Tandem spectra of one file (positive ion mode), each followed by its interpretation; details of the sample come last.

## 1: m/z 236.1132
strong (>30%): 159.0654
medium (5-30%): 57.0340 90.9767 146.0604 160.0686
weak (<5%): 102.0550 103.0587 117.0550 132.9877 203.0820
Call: [M+NH4]+ of C9H14O6; best candidate, uncertain: triacetin, CC(=O)OCC(COC(C)=O)OC(C)=O. (p = 0.54). RT = 60 s.
Structure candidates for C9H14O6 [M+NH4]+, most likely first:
0.54 triacetin, CC(=O)OCC(COC(C)=O)OC(C)=O
0.46 other
Assigned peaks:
57.0340 C3H5O+ loss of C6H13NO5
117.0550 C5H9O3+ loss of C4H9NO3
159.0654 C7H11O4+ loss of C2H7NO2

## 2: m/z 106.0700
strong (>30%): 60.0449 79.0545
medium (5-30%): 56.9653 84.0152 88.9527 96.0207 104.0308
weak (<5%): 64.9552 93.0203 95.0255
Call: No annotation. RT = 38 s

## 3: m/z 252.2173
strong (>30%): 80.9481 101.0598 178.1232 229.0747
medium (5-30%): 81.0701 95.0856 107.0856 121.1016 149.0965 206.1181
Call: Unassigned. RT = 161 s

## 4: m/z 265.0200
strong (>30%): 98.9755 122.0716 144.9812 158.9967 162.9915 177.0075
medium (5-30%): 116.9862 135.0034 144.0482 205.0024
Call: Reads as calcium adduct ion (CaC5H14O8Na+). (p = 0.74). RT = 44 s

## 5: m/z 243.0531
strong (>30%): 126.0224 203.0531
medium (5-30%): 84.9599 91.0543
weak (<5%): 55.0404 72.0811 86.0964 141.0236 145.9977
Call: The ion is C11H12KN2O2+. This ion alone may not settle the call. Much of the strong signal is not assigned to this ion. RT = 71 s

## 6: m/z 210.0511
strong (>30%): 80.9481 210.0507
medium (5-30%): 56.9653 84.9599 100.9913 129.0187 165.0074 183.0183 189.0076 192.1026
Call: Low-mass fragments fit 129.0187 C5H5O4+. RT = 31 s

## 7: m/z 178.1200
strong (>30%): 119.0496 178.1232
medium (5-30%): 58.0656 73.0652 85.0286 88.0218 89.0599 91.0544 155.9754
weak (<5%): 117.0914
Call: Likely formula C11H15NO ([M+H]+, ion C11H16NO+). (p = 0.83). RT = 84 s.
Assigned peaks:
58.0656 C3H8N+ loss of C8H8O
73.0652 C4H9O+ loss of C7H7N
91.0544 C7H7+ loss of C4H9NO
119.0496 C8H7O+ loss of C3H9N
178.1232 C11H16NO+ precursor

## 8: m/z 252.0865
strong (>30%): 105.0337
medium (5-30%): 80.9480 84.0445 106.0370 130.0506 234.1490 235.1437
weak (<5%): 90.9767 102.0552 229.0389
Call: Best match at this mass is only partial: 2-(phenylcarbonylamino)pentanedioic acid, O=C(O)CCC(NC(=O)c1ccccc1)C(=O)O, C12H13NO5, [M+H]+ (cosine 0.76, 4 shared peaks). Formula candidates: C12H14NO5+ 0.73. If right, neutral C12H13NO5, [M+H]+. Under C12H14NO5+: peaks explained: 130.0506 C5H8NO3+, 105.0337 C7H5O+, 102.0552 C4H8NO2+, 84.0445 C4H6NO+. RT = 113 s

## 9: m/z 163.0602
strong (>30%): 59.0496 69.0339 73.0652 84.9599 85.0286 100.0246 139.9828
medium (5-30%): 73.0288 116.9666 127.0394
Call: The ion is C6H11O5+. RT = 81 s

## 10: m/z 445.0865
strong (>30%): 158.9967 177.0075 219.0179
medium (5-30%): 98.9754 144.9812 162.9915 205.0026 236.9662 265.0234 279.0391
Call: Formula candidates: C19H22N2NaO5S2+ 0.19. Precursor loses C6H12O6 to 265.0234. RT = 24 s

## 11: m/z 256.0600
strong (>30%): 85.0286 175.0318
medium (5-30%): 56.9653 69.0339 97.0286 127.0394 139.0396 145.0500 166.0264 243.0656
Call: Low-mass fragments fit 145.0500 C6H9O4+, 139.0396 C7H7O3+, 127.0394 C6H7O3+, 97.0286 C5H5O2+, 85.0286 C4H5O2+, 69.0339 C4H5O+. RT = 23 s

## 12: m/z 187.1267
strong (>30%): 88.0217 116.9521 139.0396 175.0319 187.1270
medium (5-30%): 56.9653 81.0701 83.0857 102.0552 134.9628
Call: Ion formula probably C9H19N2S+. This spectrum alone may not be enough to confirm it. Much of the strong signal is not assigned to this ion. RT = 48 s

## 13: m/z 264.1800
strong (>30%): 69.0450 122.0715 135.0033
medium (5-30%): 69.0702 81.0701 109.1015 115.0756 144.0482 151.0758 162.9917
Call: Low-mass fragments fit 115.0756 C6H11O2+, 109.1015 C8H13+, 81.0701 C6H9+, 69.0702 C5H9+, 69.0450 C3H5N2+. RT = 156 s

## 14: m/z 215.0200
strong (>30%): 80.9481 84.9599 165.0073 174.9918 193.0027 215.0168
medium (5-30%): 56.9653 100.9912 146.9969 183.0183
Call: Reads as calcium adduct ion (CaC5H12O5Na+). (p = 0.74). RT = 22 s

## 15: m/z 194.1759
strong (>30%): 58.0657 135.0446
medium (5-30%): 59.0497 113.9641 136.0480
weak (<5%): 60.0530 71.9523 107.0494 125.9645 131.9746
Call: Unassigned. RT = 99 s

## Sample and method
Species: Mus musculus
Instrument: Q Exactive
Study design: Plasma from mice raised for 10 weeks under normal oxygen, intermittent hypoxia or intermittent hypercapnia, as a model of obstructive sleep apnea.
Sample: time: 10 weeks; material: blood plasma
Data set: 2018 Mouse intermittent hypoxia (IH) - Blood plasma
Keywords: intermittent hypoxia, Blood plasma
